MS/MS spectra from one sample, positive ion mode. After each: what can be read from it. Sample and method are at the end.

{"Spectrum": "S1", "Precursor": 643.3817, "Charge": "1+", "mz": [643.381,512.286,489.306,484.291,399.204,371.208,370.213,342.239,302.150,284.140,274.156,245.186,245.129,217.134,211.144,183.149,155.082,127.087,120.081,86.096], "int": [0.06,0.07,0.07,0.06,0.08,0.06,0.03,1.00,0.09,0.14,0.04,0.10,0.06,0.08,0.45,0.91,0.22,0.38,0.12,0.10], "ann": ["C33H51N6O7+ precursor","C27H38N5O5+","C26H41N4O5+","C26H38N5O4+","","C20H27N4O3+","","C17H32N3O4+","C16H20N3O3+","C16H18N3O2+","C15H20N3O2+","C12H25N2O3+","C14H17N2O2+","C13H17N2O+","C11H19N2O2+","C10H19N2O+","C7H11N2O2+","C6H11N2O+","C8H10N+","C5H12N+"]}
Annotation: Tentatively CCC(C)C(NC(=O)C1CCCN1C(=O)C(Cc1ccccc1)NC(=O)C1CCCN1C(=O)CN)C(=O)NC(CC(C)C)C(=O)O or a related isomer (C33H50N6O7, [M+H]+). (p = 0.51). Eluted at 5.8 min.
Structure candidates for C33H50N6O7 [M+H]+, most likely first: CCC(C)C(NC(=O)C1CCCN1C(=O)C(Cc1ccccc1)NC(=O)C1CCCN1C(=O)CN)C(=O)NC(CC(C)C)C(=O)O (18%); CCC(C)C(NC(=O)C(NC(=O)C1CCCN1C(=O)C(Cc1ccccc1)NC(=O)C1CCCN1C(=O)CN)C(C)CC)C(=O)O (10%); CC(C)CC(NC(=O)C(CC(C)C)NC(=O)C1CCCN1C(=O)C(Cc1ccccc1)NC(=O)C1CCCN1C(=O)CN)C(=O)O (in silico) (3%); none of these (69%)

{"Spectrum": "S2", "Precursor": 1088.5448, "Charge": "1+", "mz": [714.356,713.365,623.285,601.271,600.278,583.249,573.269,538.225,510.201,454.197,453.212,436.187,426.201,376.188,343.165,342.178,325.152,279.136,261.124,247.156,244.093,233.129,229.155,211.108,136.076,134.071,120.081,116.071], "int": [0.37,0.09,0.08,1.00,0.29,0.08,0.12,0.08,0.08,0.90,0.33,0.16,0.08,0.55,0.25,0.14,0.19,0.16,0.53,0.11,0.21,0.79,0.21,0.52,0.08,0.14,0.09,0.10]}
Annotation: Fragments with one fitting formula: 136.076 C8H10NO+, 134.071 C7H8N3+, 120.081 C8H10N+, 116.071 C5H10NO2+. Eluted at 5.8 min.

{"Spectrum": "S3", "Precursor": 988.5499, "Charge": "1+", "mz": [988.543,871.443,726.416,629.364,482.296,425.201,385.243,365.217,342.182,337.224,328.223,295.120,268.165,263.139,252.133,245.129,235.145,231.172,217.133,211.144,183.149,155.081,127.086], "int": [0.26,0.04,0.33,0.06,1.00,0.03,0.05,0.16,0.04,0.20,0.16,0.03,0.05,0.08,0.03,0.08,0.10,0.03,0.17,0.08,0.23,0.13,0.04], "ann": ["C51H74N9O11+ precursor","","","","","","","C17H33O8+","C19H24N3O3+","C17H29N4O3+","","","C13H22N3O3+","C14H19N2O3+","","C14H17N2O2+","C13H19N2O2+","","C13H17N2O+","C11H19N2O2+","C10H19N2O+","C7H11N2O2+",""]}
Annotation: Likely formula C51H73N9O11 ([M+H]+, ion C51H74N9O11+). (p = 0.80). Eluted at 5.8 min.

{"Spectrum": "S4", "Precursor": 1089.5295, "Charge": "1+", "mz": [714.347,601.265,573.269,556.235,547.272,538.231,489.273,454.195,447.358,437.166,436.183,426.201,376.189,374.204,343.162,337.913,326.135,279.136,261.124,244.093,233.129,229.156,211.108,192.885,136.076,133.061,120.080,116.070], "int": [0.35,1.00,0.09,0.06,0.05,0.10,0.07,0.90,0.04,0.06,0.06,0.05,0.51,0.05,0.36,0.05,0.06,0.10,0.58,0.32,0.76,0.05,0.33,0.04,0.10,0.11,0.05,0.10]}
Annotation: Fragments with one fitting formula: 136.076 C8H10NO+, 116.070 C5H10NO2+. Eluted at 5.9 min.

{"Spectrum": "S5", "Precursor": 612.3032, "Charge": "1+", "mz": [381.165,380.162,331.205,284.112,283.108,256.116,255.113,228.121,227.118,183.149,130.066,86.096], "int": [0.38,0.17,0.04,0.68,0.64,0.96,1.00,0.23,0.24,0.08,0.03,0.03], "ann": ["C18H25N2O7+","","C24H27O+","","C16H15N2O3+","","C15H15N2O2+","C9H16N4O3+•","C14H15N2O+","C10H19N2O+","",""]}
Annotation: Tentative composition C31H42N5O8+. (p = 0.50). Eluted at 5.9 min.

{"Spectrum": "S6", "Precursor": 1002.5674, "Charge": "1+", "mz": [1002.562,812.040,790.418,627.352,620.344,592.355,485.572,399.202,383.231,337.225,286.177,269.839,245.129,233.997,233.129,229.155,219.269,217.134,213.161,185.165,183.149,176.087,155.082,136.076,127.087,120.081,117.052], "int": [0.25,0.06,0.18,0.38,0.08,0.08,0.06,0.08,1.00,0.07,0.15,0.05,0.10,0.05,0.09,0.61,0.06,0.13,0.08,0.05,0.09,0.04,0.13,0.12,0.09,0.06,0.05], "ann": ["C52H76N9O11+ precursor","","C45H60NO11+","","","","","","C19H27N8O+","","","","C14H17N2O2+","","C13H17N2O2+","C11H21N2O3+","","C13H17N2O+","","C10H21N2O+","C10H19N2O+","","C7H11N2O2+","C8H10NO+","C6H11N2O+","C8H10N+",""]}
Annotation: Likely formula C52H75N9O11 ([M+H]+, ion C52H76N9O11+). (p = 0.80). Eluted at 5.9 min.

{"Spectrum": "S7", "Precursor": 915.4982, "Charge": "1+", "mz": [835.652,627.352,533.277,399.205,386.207,383.231,381.169,337.227,324.356,289.156,286.177,280.225,261.161,245.128,229.156,217.134,217.012,183.149,162.092,155.082,127.086], "int": [0.06,0.32,0.09,0.08,0.10,1.00,0.05,0.06,0.06,0.43,0.15,0.06,0.45,0.14,0.63,0.17,0.05,0.08,0.14,0.16,0.05], "ann": ["","","","C22H23N8+","","","","C22H29N2O+","","C16H21N2O3+","","C13H26N7+","C15H21N2O2+","C14H17N2O2+","C11H21N2O3+","C13H17N2O+","","C10H19N2O+","C10H12NO+","C7H11N2O2+","C6H11N2O+"]}
Annotation: Likely formula C48H66N8O10 ([M+H]+, ion C48H67N8O10+). (p = 0.73). Eluted at 6.0 min.

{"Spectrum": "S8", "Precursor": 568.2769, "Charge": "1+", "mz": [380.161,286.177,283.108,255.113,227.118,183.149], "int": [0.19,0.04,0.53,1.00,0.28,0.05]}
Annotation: Unknown. Eluted at 6.0 min.

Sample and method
Source: Escherichia coli
MS platform: Orbitrap ID-X
Preparation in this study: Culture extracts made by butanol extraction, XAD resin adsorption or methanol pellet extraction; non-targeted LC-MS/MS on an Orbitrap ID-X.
Extract: methanol pellet extraction
Method: Orbitrap ID-X LC-MS/MS
Medium: LB
Project: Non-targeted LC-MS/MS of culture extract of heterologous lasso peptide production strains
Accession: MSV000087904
